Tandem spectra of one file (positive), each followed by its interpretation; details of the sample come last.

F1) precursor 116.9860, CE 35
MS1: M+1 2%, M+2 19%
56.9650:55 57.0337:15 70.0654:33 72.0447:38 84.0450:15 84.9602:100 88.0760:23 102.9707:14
Reads as inorganic or metal-containing ion. A better scan would help confirm this. Retention 5.5 min.

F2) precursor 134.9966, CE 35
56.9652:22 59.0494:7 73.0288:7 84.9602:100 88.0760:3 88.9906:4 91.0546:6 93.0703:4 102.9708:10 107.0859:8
Likely calcium adduct ion: CaC2H7O4+. The spectrum may be mixed. Retention 5.5 min.

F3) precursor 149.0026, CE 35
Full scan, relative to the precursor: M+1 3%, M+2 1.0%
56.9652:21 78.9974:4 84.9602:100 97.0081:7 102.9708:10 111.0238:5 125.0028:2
Likely calcium adduct ion: CaC5H5N2O+. Retention 5.5 min.

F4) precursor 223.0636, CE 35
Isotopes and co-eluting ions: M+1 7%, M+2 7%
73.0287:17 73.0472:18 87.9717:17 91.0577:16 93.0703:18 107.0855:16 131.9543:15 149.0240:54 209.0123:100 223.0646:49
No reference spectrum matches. Formula: undetermined. Small ions: 107.0855 C8H11+, 93.0703 C7H9+, 73.0287 C3H5O2+. Retention 5.5 min.

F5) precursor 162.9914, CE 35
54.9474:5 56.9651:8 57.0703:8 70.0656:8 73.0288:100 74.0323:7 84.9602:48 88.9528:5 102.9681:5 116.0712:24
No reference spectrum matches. Formula: undetermined. The spectrum may be mixed. Retention 5.5 min.

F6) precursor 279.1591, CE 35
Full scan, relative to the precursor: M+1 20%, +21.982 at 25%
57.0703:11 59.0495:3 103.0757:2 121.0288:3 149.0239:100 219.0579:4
[M+H]+ of C16H22O4; probably Dibutyl phthalate, CCCCOC(=O)c1ccccc1C(=O)OCCCC or a near isomer. Retention 5.5 min.
Possible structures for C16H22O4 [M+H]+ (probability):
- Dibutyl phthalate, CCCCOC(=O)c1ccccc1C(=O)OCCCC, p=82%
- Diisobutyl phthalate, CC(C)COC(=O)c1ccccc1C(=O)OCC(C)C, p=6%
- other, p=12%
Peaks:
- m/z 149.0239 C8H5O3+ (C8H18O lost)
- m/z 57.0703 C4H9+

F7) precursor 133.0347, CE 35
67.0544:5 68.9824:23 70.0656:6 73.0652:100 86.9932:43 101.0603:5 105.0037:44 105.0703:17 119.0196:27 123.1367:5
Likely magnesium adduct ion: MgC3H9O4+. The spectrum may be mixed. Retention 5.5 min.

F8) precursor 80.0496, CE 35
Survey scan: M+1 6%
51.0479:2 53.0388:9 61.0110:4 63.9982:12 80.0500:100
Tentative composition C5H6N+. Retention 5.5 min.

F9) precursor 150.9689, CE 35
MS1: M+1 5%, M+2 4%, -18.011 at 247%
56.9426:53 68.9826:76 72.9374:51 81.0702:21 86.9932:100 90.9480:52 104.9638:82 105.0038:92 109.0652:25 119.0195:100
Likely iron adduct ion: FeC2H7O4+. Retention 5.5 min.

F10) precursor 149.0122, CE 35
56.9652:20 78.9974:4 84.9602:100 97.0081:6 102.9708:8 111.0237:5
Likely calcium adduct ion: CaC3H9O4+. The spectrum may be mixed. Retention 5.5 min.

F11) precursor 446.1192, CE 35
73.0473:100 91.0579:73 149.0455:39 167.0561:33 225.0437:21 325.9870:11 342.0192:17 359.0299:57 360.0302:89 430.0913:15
Reads as siloxane background ion. Retention 5.5 min.

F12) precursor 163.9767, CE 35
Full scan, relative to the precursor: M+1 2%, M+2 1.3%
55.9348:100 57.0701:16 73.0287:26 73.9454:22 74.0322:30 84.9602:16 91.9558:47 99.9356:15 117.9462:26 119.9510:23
Likely iron adduct ion: FeC3H8O4+. Retention 5.5 min.

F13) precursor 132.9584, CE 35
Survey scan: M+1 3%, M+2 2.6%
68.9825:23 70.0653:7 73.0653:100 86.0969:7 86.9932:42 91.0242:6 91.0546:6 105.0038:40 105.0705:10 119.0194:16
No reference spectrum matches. Formula: undetermined. Retention 5.5 min.

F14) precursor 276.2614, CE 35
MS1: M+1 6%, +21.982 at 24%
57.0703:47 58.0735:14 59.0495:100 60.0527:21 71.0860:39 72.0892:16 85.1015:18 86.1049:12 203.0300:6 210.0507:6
C16H35O3+; most likely C16H34O3 as [M+H]+. No structure assigned. The selected precursor is its M+1 isotope peak. Retention 5.5 min.

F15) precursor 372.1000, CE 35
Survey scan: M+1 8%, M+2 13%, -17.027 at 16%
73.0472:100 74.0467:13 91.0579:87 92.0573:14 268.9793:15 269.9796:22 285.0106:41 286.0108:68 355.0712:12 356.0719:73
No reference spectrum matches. Formula: undetermined. Retention 5.5 min.

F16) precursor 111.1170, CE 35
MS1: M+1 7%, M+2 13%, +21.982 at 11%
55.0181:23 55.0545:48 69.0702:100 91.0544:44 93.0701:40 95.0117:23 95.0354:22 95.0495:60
Composition C8H15+; not identified further. Retention 5.5 min.

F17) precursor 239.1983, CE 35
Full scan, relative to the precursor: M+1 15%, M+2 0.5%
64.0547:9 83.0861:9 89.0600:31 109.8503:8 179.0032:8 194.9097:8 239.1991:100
C13H28NaO2+; most likely C13H28O2 as [M+Na]+. No structure assigned. This ion alone may not settle the call. Retention 5.5 min.
Peaks:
- m/z 239.1991 precursor
- m/z 83.0861 C6H11+ (C7H17NaO2 lost)

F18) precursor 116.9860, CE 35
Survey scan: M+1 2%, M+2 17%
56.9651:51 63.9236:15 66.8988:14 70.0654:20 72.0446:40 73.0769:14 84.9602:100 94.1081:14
Reads as inorganic or metal-containing ion. Retention 5.5 min.

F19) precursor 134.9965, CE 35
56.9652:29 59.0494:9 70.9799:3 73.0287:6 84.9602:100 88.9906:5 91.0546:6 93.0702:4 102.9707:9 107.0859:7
Likely calcium adduct ion: CaC2H7O4+. The spectrum may be mixed. Retention 5.6 min.

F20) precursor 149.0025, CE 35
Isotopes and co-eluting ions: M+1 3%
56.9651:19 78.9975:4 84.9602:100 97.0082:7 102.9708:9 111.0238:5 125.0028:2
Likely calcium adduct ion: CaC5H5N2O+. Retention 5.6 min.

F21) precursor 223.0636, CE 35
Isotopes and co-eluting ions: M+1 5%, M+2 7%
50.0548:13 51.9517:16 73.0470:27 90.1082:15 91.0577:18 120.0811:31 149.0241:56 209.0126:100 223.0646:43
Reads as metal adduct ion. Retention 5.6 min.

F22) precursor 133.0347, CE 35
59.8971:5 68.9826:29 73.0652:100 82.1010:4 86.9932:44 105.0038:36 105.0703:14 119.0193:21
Likely magnesium adduct ion: MgC3H9O4+. The spectrum may be mixed. Retention 5.6 min.

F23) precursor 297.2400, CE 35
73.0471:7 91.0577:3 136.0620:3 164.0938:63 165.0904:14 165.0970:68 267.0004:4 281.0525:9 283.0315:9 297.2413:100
Reads as siloxane background ion. A better scan would help confirm this. The spectrum may be mixed. Retention 5.6 min.

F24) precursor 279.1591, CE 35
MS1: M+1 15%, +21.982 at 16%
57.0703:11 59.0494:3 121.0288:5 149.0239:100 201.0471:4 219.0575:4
[M+H]+ of C16H22O4; probably Dibutyl phthalate, CCCCOC(=O)c1ccccc1C(=O)OCCCC or a near isomer. Retention 5.6 min.
Possible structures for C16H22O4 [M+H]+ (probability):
- Dibutyl phthalate, CCCCOC(=O)c1ccccc1C(=O)OCCCC, p=82%
- Diisobutyl phthalate, CC(C)COC(=O)c1ccccc1C(=O)OCC(C)C, p=6%
- other, p=12%
Peaks:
- m/z 149.0239 C8H5O3+ (C8H18O lost)
- m/z 121.0288 C7H5O2+ (C9H18O2 lost)
- m/z 57.0703 C4H9+

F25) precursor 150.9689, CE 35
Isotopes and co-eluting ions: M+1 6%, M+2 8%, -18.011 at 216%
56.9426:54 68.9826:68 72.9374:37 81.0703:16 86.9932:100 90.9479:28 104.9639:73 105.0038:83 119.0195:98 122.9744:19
Likely iron adduct ion: FeC2H7O4+. Retention 5.6 min.

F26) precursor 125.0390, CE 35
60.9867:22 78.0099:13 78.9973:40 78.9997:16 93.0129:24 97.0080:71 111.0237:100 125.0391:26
Likely aluminium adduct ion: AlC2H10O4+. Retention 5.6 min.

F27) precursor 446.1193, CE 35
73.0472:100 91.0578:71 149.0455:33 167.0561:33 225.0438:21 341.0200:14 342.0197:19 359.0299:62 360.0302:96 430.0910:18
Reads as siloxane background ion. Retention 5.6 min.

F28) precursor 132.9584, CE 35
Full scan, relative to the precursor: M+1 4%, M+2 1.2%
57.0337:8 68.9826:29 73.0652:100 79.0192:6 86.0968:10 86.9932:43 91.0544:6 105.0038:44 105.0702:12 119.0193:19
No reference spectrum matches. Formula: undetermined. Retention 5.6 min.

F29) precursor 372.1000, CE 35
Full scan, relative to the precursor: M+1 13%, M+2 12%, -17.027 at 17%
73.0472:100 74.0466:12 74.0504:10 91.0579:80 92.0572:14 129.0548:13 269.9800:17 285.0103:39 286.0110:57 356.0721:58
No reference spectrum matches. Formula: undetermined. Small ions: 129.0548 C6H9O3+. Retention 5.6 min.

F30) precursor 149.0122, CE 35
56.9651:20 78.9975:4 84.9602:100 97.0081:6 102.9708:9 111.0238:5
Likely calcium adduct ion: CaC3H9O4+. The spectrum may be mixed. Retention 5.6 min.

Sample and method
Source: Vibrio cholerae
Mass spectrometer: Thermo Fusion Orbitrap
Material: bacterial cells
Strain: N16961 background
Method: rp pos
Title: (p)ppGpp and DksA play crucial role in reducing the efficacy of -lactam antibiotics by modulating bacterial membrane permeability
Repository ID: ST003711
